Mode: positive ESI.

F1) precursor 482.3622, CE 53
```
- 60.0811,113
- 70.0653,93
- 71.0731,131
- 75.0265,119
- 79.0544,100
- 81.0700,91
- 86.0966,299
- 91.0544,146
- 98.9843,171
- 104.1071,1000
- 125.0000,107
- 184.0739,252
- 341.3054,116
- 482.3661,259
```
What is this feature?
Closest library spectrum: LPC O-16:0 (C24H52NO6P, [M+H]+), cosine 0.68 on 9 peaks; too weak to name it. Formula candidates: C24H53NO6P+ (88% of fragment height). Low-mass fragments fit 104.1071 C5H14NO+, 91.0544 C7H7+, 86.0966 C5H12N+, 81.0700 C6H9+, 79.0544 C6H7+, 70.0653 C4H8N+, 60.0811 C3H10N+. Commonly read as 104.1071 (choline), though other structures fit. The spectrum may be mixed. Retention 4.6 min.

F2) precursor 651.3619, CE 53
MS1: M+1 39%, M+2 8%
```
- 70.0653,568 [C4H8N+]
- 86.0966,797 [C5H12N+]
- 91.0544,1000 [C7H7+]
- 103.0544,419 [C8H7+]
- 105.0701,420 [C8H9+]
- 116.0707,523 [C5H10NO2+]
- 120.0811,497 [C8H10N+]
- 212.1284,428 [C11H18NO3+]
- 264.1234,859 [C14H18NO4+]
- 311.1758,638 [C19H23N2O2+]
- 341.1864,589 [C20H25N2O3+]
- 359.1968,616 [C20H27N2O4+]
- 369.1816,382 [C21H25N2O4+]
- 482.2660,585 [C29H38O6+•]
```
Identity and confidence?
Tentative composition C32H51N4O10+. Retention 4.6 min.

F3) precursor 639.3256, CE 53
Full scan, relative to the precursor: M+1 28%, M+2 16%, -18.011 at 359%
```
- 67.0545,366 [C5H7+]
- 69.0700,265 [C5H9+]
- 70.0653,964 [C4H8N+]
- 72.0810,426 [C4H10N+]
- 79.0544,294 [C6H7+]
- 81.0701,282 [C6H9+]
- 86.0966,1000 [C5H12N+]
- 91.0544,460 [C7H7+]
- 103.0545,262 [C8H7+]
- 105.0700,234 [C8H9+]
- 116.0708,695 [C5H10NO2+]
- 120.0810,728 [C8H10N+]
- 231.1706,282 [C11H23N2O3+]
- 263.1397,493 [C14H19N2O3+]
```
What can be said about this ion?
Tentative composition C30H47N4O11+. Another ion of the same compound would help confirm this. Retention 4.6 min.

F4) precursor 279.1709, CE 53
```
- 65.0388,76 [C5H5+]
- 67.0545,333 [C5H7+]
- 69.0701,87 [C5H9+]
- 79.0544,133 [C6H7+]
- 81.0700,304 [C6H9+]
- 86.0966,439 [C5H12N+]
- 91.0544,144 [C7H7+]
- 93.0700,96 [C7H9+]
- 95.0857,250 [C7H11+]
- 103.0544,231 [C8H7+]
- 109.1014,113 [C8H13+]
- 120.0810,1000 [C8H10N+]
- 149.0237,159 [C8H5O3+]
- 279.1704,123 [C15H23N2O3+ (precursor)]
```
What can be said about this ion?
Tentative composition C15H23N2O3+. This spectrum alone may not be enough to confirm it. The spectrum may be mixed. Retention 4.6 min.

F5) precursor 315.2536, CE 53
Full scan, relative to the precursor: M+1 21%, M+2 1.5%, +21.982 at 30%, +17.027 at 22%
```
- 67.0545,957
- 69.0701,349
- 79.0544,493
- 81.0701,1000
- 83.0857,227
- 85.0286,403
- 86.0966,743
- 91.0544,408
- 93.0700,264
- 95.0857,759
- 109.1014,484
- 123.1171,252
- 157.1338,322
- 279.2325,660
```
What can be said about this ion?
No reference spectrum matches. No confident formula. Neutral losses: 2 H2O to 279.2325. Low-mass fragments fit 123.1171 C9H15+, 109.1014 C8H13+, 95.0857 C7H11+, 93.0700 C7H9+, 91.0544 C7H7+, 86.0966 C5H12N+, 85.0286 C4H5O2+, 83.0857 C6H11+, 81.0701 C6H9+, 79.0544 C6H7+, 69.0701 C5H9+, 67.0545 C5H7+. Commonly read as 91.0544 (benzyl or tropylium), 86.0966 (leucine or isoleucine immonium), though other structures fit. Retention 4.7 min.

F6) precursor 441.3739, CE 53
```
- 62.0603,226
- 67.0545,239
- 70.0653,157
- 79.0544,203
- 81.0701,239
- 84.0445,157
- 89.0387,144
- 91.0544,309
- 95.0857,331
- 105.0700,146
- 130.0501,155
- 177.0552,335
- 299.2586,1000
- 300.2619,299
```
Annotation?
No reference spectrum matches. No confident formula. Low-mass fragments fit 130.0501 C5H8NO3+, 105.0700 C8H9+, 95.0857 C7H11+, 91.0544 C7H7+, 89.0387 C7H5+, 84.0445 C4H6NO+, 81.0701 C6H9+, 79.0544 C6H7+, 70.0653 C4H8N+, 67.0545 C5H7+, 62.0603 C2H8NO+. Commonly read as 91.0544 (benzyl or tropylium), 84.0445 (glutamate or glutamine fragment), 70.0653 (proline immonium), though other structures fit. The spectrum may be mixed. Retention 4.7 min.

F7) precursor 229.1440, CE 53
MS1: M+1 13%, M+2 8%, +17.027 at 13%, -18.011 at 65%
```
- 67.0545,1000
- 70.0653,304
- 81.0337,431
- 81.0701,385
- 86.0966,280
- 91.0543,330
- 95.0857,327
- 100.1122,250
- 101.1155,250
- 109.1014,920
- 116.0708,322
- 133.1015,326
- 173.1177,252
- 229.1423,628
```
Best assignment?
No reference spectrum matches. No confident formula. Low-mass fragments fit 173.1177 C9H17O3+, 109.1014 C8H13+, 100.1122 C6H14N+, 95.0857 C7H11+, 86.0966 C5H12N+, 81.0701 C6H9+, 81.0337 C5H5O+, 70.0653 C4H8N+, 67.0545 C5H7+. Commonly read as 86.0966 (leucine or isoleucine immonium), 70.0653 (proline immonium), though other structures fit. Retention 4.7 min.

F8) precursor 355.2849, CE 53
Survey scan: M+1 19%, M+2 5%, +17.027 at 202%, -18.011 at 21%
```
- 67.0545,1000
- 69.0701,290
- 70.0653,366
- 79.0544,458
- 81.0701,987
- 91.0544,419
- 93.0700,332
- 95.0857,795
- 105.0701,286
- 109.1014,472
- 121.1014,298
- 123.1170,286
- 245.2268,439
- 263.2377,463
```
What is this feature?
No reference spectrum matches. No confident formula. Low-mass fragments fit 123.1170 C9H15+, 121.1014 C9H13+, 109.1014 C8H13+, 105.0701 C8H9+, 95.0857 C7H11+, 93.0700 C7H9+, 91.0544 C7H7+, 81.0701 C6H9+, 79.0544 C6H7+, 70.0653 C4H8N+, 69.0701 C5H9+, 67.0545 C5H7+. Commonly read as 91.0544 (benzyl or tropylium), 70.0653 (proline immonium), though other structures fit. Retention 4.7 min.

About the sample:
Source given for the study: Mus musculus
Mass spectrometer: Thermo Q Exactive Orbitrap
Run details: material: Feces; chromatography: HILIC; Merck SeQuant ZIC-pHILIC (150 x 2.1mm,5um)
Project: Human to mouse microbiota transfer model demonstrates disease-modifying effects of the short-chain fatty acid biotherapy modified microbiota
Repository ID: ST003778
